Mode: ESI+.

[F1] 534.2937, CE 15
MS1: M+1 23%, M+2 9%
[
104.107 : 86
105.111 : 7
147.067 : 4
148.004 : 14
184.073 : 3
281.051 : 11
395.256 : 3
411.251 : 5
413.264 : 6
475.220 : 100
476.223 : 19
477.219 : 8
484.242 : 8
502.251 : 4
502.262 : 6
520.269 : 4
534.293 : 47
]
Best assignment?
Best ion formula, uncertain: C24H50KNO7P+. Another ion of the same compound would help confirm this. Retention time: 3.5 min.

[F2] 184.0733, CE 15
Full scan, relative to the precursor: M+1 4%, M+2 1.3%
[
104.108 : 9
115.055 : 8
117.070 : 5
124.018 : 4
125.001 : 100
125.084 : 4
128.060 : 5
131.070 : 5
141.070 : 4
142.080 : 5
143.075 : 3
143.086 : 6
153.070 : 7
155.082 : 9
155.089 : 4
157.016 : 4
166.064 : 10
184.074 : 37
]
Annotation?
Best ion formula, uncertain: C5H15NO4P+. May be an in-source fragment. Retention time: 3.5 min.

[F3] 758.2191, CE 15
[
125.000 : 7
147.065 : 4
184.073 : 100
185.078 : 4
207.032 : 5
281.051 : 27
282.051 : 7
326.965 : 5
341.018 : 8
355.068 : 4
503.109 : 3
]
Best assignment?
Likely siloxane background ion. This scan alone may not settle the call. The spectrum may be mixed. Retention time: 3.5 min.

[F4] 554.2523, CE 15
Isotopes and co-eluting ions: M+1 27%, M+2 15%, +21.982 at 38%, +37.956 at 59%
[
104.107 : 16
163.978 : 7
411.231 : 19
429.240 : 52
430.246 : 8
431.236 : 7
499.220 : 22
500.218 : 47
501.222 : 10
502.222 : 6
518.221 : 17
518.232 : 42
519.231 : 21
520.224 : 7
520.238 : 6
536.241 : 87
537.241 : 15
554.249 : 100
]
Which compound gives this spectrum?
Losses from the precursor: 2 H2O to 518.232. Fragments with one fitting formula: 104.107 C5H14NO+. Tentative formulas, best first: C26H40N3O8S+ 0.16. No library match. Retention time: 3.7 min.

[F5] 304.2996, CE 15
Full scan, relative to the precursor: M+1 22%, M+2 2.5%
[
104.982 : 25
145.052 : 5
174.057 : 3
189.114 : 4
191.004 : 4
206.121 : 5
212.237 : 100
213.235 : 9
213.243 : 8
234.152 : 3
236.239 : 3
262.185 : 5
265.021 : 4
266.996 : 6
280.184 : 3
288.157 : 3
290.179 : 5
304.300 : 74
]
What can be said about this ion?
Tentatively Benzododecinium, CCCCCCCCCCCC[N+](C)(C)Cc1ccccc1 or a related isomer (C21H38N, [M]+). Retention time: 3.7 min.
Possible structures for C21H38N [M]+ (probability): Benzododecinium, CCCCCCCCCCCC[N+](C)(C)Cc1ccccc1: 58% | none of these: 42%
Peak assignments: 304.300 precursor | 212.237 C14H30N+ loss of C7H8

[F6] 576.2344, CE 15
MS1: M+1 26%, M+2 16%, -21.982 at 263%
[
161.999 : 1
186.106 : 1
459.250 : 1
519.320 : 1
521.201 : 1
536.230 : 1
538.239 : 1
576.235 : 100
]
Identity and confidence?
Best ion formula, uncertain: C26H44KNNaO7S+. Another ion of the same compound would help confirm this. Retention time: 3.7 min.

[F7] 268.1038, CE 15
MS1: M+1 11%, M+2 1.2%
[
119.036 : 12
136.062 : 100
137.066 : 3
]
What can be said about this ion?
Tentatively Adenosine, Nc1ncnc2c1ncn2C1OC(CO)C(O)C1O (C10H13N5O4, [M+H]+). Retention time: 3.8 min.
Possible structures for C10H13N5O4 [M+H]+ (probability): Adenosine, Nc1ncnc2c1ncn2C1OC(CO)C(O)C1O: 65% | none of these: 35%
Peak assignments: 136.062 C5H6N5+ | 119.036 C5H3N4+

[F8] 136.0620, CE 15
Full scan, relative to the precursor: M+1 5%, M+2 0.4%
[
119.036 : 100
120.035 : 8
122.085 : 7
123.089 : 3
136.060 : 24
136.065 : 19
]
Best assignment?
Composition C5H6N5+; not identified further. This scan alone may not settle the call. Retention time: 3.9 min.
Peak assignments: 136.060 precursor | 119.036 C5H3N4+ loss of NH3

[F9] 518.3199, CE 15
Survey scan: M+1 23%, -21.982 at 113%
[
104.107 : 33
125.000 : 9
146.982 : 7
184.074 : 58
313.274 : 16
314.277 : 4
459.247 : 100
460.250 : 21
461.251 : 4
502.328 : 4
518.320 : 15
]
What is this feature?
A weak lead: LPC 16:0, C24H50NO7P, [M+Na]+. Retention time: 4.0 min.
Peak assignments: 518.320 precursor | 459.247 C21H41NaO7P+ loss of C3H9N | 313.274 C19H37O3+ | 146.982 C2H5NaO4P+ | 104.107 C5H14NO+

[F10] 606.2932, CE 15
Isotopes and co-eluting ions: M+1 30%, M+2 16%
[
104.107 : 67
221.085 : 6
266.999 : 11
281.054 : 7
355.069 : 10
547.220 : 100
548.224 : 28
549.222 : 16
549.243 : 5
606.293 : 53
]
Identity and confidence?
Likely the lipid LPC 22:6 (C30H50NO7P, [M+K]+). Retention time: 4.0 min.
Peak assignments: 606.293 precursor | 547.220 C27H41KO7P+ loss of C3H9N | 355.069 C14H21KO6P+ | 104.107 C5H14NO+

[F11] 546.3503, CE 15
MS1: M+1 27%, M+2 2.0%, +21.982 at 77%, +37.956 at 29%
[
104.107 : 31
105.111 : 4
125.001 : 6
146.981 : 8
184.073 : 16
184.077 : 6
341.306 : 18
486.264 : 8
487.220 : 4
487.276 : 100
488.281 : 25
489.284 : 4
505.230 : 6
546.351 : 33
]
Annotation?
Best ion formula, uncertain: C28H53NO7P+. This scan alone may not settle the call. Retention time: 4.0 min.

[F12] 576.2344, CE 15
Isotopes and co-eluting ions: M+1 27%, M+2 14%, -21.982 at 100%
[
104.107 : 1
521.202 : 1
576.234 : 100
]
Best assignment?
Best ion formula, uncertain: C26H44KNNaO7S+. Another ion of the same compound would help confirm this. Retention time: 4.0 min.
Peak assignments: 576.234 precursor | 104.107 C5H14NO+

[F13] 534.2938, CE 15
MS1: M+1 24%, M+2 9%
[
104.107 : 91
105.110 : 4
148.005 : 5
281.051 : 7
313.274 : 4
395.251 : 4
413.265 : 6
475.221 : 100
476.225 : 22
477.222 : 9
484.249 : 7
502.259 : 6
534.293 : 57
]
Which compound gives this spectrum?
Likely the lipid LPC 16:0 (C24H50NO7P, [M+K]+). Retention time: 4.0 min.
Peak assignments: 534.293 precursor | 475.221 C21H41KO7P+ loss of C3H9N | 313.274 C19H37O3+ | 104.107 C5H14NO+

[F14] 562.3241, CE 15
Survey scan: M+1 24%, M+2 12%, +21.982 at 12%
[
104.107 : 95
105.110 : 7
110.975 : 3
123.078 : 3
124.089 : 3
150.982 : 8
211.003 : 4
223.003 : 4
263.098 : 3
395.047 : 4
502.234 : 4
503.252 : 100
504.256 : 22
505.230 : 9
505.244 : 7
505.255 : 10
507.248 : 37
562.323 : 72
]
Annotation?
Losses from the precursor: C3H9N to 503.252. Fragments with one fitting formula: 104.107 C5H14NO+. No confident formula. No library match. Retention time: 4.1 min.

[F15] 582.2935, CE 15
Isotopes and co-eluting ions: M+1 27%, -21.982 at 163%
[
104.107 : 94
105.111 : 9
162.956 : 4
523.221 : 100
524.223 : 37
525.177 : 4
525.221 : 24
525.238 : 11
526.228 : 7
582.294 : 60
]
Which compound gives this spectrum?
Best ion formula, uncertain: C28H50KNO7P+. Retention time: 4.1 min.
Peak assignments: 582.294 precursor | 525.238 C25H43KO7P+ loss of C3H7N | 523.221 C25H41KO7P+ loss of C3H9N | 104.107 C5H14NO+

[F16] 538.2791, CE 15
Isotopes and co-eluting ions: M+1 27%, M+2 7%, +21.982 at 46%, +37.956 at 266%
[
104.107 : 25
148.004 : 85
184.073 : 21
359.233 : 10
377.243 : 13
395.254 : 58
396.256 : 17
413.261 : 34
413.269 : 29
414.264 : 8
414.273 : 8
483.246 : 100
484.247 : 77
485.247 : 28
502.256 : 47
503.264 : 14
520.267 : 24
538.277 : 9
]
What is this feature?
Composition C26H45NNaO7S+; not identified further. Retention time: 4.2 min.
Peak assignments: 538.277 precursor | 413.269 C21H42NaO4S+ | 413.261 C22H39NO4S+• | 184.073 C10H11NNaO+ | 104.107 C5H14NO+

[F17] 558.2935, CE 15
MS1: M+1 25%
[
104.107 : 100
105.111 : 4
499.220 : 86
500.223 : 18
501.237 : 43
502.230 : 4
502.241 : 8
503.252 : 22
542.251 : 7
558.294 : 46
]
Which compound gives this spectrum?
A weak lead: LPC 18:2, C26H50NO7P, [M+K]+. Retention time: 4.2 min.
Peak assignments: 558.294 precursor | 503.252 C23H45KO7P+ loss of C3H5N | 501.237 C23H43KO7P+ loss of C3H7N | 499.220 C23H41KO7P+ loss of C3H9N | 104.107 C5H14NO+

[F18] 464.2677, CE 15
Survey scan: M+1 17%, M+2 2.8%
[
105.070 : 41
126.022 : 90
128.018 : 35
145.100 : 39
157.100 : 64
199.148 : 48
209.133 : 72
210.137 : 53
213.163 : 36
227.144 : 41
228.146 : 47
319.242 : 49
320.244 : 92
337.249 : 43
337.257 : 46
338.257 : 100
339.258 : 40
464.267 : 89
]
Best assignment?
Fragments with one fitting formula: 105.070 C8H9+. No confident formula. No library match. Retention time: 4.3 min.

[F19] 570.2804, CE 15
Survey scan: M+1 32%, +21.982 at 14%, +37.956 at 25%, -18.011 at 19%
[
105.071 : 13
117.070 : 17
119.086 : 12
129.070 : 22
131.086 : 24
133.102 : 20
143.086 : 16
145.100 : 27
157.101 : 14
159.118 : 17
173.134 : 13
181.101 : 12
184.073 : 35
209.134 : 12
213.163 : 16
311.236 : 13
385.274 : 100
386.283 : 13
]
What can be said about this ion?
Likely the lipid LPS 22:6 (C28H44NO9P, [M+H]+). Retention time: 4.8 min.
Peak assignments: 386.283 C21H41NO3P+ | 209.134 C16H17+ | 184.073 C5H15NO4P+ | 181.101 C14H13+ | 157.101 C12H13+ | 143.086 C11H11+ | 133.102 C10H13+ | 131.086 C10H11+ | 129.070 C10H9+ | 119.086 C9H11+ | 117.070 C9H9+ | 105.071 C8H9+

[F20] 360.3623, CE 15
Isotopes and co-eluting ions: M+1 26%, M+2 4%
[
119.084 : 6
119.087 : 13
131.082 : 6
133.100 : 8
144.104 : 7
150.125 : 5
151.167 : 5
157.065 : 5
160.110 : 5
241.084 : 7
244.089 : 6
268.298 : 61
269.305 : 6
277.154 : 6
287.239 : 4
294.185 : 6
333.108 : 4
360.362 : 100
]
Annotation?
Composition C25H46N+; not identified further. This scan alone may not settle the call. Retention time: 4.8 min.

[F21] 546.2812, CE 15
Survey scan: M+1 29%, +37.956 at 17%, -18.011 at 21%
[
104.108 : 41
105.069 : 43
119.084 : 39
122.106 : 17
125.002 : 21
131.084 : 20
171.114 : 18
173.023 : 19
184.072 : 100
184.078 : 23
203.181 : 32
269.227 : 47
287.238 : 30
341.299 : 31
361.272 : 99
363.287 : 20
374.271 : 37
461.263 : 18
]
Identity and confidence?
Composition C26H45NO9P+; not identified further. This scan alone may not settle the call. Retention time: 4.9 min.

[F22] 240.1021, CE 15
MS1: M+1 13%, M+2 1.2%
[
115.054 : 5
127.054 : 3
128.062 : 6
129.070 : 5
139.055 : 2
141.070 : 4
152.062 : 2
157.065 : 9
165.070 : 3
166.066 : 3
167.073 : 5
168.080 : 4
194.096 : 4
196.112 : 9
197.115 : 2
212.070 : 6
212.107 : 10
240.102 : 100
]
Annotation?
Probably not a sample metabolite as such: calcium adduct ion, CaC9H18N3O2+. Retention time: 5.0 min.

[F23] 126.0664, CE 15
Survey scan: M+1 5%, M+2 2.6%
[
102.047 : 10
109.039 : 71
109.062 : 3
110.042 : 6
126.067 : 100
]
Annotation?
Best ion formula, uncertain: C5H8N3O+. This scan alone may not settle the call. Retention time: 5.2 min.
Possible structures for C5H7N3O [M+H]+ (probability): 2-methoxypyrimidin-4-amine, COc1nccc(N)n1: 38% | 5-methylcytosine, Cc1cnc(=O)[nH]c1N: 12% | none of these: 50%
Peak assignments: 126.067 precursor | 109.039 C5H5N2O+ loss of NH3

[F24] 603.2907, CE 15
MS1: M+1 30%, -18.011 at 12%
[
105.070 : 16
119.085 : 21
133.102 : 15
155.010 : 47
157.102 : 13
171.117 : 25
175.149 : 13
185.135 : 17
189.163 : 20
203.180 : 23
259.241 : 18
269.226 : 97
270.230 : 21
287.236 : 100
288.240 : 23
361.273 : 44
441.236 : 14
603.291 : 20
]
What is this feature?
Best ion formula, uncertain: C29H48O11P+. Retention time: 5.2 min.
Peak assignments: 603.291 precursor | 361.273 C23H37O3+ | 287.236 C20H31O+ | 269.226 C20H29+ | 259.241 C19H31+ | 203.180 C15H23+ | 175.149 C13H19+ | 171.117 C13H15+ | 157.102 C12H13+ | 155.010 C3H8O5P+ | 133.102 C10H13+ | 119.085 C9H11+ | 105.070 C8H9+

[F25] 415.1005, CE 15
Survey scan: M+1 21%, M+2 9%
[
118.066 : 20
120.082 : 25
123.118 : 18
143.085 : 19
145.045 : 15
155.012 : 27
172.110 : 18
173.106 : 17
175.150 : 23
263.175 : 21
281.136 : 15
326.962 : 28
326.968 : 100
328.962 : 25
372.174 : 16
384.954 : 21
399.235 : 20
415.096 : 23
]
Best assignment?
Composition C17H20KN4O6+; not identified further. Another ion of the same compound would help confirm this. Retention time: 5.2 min.

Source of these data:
MS platform: Waters SYNAPT G2-S
